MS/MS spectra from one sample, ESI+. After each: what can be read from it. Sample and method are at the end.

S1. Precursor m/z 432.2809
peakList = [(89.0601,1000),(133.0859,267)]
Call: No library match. No formula scored well. Low-mass fragments fit 89.0601 C4H9O2+. Possible markers: 89.0601 (polyethylene glycol unit). Eluted at 1.7 min.

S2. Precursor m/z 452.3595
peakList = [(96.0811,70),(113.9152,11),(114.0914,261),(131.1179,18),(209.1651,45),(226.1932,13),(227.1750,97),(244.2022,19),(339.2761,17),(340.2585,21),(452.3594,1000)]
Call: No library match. No formula scored well. Low-mass fragments fit 131.1179 C6H15N2O+, 114.0914 C6H12NO+, 96.0811 C6H10N+. Eluted at 1.7 min.

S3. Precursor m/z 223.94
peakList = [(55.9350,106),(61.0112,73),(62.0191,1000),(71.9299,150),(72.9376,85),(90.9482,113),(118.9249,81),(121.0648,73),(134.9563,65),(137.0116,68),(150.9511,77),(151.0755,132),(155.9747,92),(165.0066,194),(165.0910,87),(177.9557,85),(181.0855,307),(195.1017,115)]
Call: Likely inorganic or metal-containing ion. A better scan would help confirm this. Eluted at 1.7 min.

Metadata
Sample origin: Euphorbiaceae
Mass spectrometer: Q-Exactive Plus
Preparation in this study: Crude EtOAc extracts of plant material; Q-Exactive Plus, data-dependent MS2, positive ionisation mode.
Sample: method: Q-Exactive Plus, ddMS2, positive mode; extract: ethyl acetate; material: plant crude extract; setting: New Caledonia
Study: New Caledonian Euphorbiaceae part1
